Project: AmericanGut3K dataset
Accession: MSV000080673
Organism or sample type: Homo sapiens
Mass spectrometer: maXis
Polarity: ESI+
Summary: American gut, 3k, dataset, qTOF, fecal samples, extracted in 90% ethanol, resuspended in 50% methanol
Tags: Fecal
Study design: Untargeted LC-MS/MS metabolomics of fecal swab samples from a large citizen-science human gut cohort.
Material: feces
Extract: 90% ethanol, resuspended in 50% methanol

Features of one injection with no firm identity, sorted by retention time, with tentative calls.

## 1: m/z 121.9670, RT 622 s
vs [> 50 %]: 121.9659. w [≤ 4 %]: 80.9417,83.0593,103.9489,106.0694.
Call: Reads as inorganic or metal-containing ion.

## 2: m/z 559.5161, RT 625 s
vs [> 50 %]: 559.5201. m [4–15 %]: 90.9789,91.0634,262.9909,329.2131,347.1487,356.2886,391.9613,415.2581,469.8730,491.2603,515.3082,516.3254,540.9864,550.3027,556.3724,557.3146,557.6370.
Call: Tentative composition C34H68N2NaO2+. Another ion of the same compound would help confirm this.

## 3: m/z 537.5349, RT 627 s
vs [> 50 %]: 282.2798 [C18H36NO+]. s [15–50 %]: 281.2955 [C18H37N2+],283.2815,299.3059 [C18H39N2O+],537.5327 [precursor]. m [4–15 %]: 132.9923,155.9606,173.1259,176.1169,256.2627 [C16H34NO+],284.2847,285.2716,300.2931,310.3128,479.3287. w [≤ 4 %]: 90.9677,233.0222,268.9598.
Call: [M+H]+ of C34H68N2O2; a weak lead is N-[2-(hexadecanoylamino)ethyl]hexadecanamide, CCCCCCCCCCCCCCCC(=O)NCCNC(=O)CCCCCCCCCCCCCCC or something close to it.
Candidates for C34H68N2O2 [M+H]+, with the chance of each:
  N-[2-(hexadecanoylamino)ethyl]hexadecanamide, CCCCCCCCCCCCCCCC(=O)NCCNC(=O)CCCCCCCCCCCCCCC: 0.67
  none of these: 0.33

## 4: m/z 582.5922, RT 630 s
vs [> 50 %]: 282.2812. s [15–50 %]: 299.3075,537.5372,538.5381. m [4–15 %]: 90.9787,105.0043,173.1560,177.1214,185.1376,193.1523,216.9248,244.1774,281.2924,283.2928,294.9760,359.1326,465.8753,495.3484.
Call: Tentative composition C36H76N3O2+. This scan alone may not settle the call.
